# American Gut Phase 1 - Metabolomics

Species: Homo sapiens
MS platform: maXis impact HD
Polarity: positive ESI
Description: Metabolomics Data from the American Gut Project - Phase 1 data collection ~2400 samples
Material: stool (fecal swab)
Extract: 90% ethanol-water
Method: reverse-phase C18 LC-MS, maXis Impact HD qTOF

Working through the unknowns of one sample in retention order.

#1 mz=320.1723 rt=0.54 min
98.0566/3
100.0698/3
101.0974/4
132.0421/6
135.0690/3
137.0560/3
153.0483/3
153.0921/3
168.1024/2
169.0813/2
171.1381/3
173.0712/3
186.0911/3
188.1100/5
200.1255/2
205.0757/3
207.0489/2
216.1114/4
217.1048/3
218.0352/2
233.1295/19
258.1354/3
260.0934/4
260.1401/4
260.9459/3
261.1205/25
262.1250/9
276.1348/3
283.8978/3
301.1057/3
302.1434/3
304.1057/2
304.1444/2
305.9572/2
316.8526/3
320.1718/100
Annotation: By mass alone: 171.1381 C10H19O2+, 168.1024 C9H14NO2+.

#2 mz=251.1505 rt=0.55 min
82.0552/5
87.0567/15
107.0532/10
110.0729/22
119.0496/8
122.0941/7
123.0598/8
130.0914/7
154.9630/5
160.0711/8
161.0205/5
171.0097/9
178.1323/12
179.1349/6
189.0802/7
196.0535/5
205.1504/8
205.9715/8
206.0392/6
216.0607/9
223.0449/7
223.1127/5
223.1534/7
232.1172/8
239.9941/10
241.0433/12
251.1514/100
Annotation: Ion formula C12H19N4O2+; adduct and structure open. A better scan would help confirm this.

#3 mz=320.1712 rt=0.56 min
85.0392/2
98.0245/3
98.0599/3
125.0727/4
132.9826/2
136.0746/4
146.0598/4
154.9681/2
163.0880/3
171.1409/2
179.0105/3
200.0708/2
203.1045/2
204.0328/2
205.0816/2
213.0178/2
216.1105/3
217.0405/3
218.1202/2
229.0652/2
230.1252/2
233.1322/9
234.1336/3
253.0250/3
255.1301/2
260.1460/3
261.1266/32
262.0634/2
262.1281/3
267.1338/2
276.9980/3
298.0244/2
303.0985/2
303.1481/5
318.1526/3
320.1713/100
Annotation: By mass alone: 98.0599 C5H8NO+, 85.0392 C3H5N2O+.

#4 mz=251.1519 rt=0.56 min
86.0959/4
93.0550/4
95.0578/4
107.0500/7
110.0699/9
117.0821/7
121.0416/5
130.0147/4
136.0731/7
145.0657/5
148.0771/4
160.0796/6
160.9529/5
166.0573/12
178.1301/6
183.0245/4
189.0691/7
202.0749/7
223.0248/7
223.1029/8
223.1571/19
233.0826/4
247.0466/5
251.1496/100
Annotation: Mass differences fit CO to 223.1571. By mass alone: 86.0959 C5H12N+.

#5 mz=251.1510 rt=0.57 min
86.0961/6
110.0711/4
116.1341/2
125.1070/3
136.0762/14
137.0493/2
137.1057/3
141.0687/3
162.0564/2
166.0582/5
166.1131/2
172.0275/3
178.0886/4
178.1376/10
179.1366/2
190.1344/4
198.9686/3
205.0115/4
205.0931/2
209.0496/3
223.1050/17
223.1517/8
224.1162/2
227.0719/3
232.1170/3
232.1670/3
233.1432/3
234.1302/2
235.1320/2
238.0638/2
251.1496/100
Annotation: Ion formula C12H19N4O2+; adduct and structure open. A better scan would help confirm this.

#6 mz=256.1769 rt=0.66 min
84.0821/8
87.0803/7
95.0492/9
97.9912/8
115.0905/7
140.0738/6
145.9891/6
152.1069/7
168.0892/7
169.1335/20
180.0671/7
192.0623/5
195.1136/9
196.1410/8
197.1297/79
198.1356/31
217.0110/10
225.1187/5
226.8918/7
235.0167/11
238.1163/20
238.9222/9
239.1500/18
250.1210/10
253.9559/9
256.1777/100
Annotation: Ion formula probably C11H22N5O2+.

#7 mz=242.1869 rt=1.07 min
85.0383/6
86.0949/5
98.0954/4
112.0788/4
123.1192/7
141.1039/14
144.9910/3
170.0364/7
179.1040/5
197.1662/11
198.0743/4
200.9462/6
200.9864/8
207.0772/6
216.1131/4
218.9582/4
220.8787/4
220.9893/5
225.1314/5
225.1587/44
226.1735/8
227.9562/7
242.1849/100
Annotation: Ion formula probably C12H24N3O2+. A better scan would help confirm this.

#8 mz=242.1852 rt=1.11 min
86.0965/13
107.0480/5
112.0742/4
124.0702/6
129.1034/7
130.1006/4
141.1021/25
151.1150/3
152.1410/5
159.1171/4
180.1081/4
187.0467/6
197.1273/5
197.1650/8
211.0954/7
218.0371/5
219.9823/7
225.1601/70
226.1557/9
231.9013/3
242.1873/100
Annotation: By mass alone: 141.1021 C7H13N2O+, 86.0965 C5H12N+.
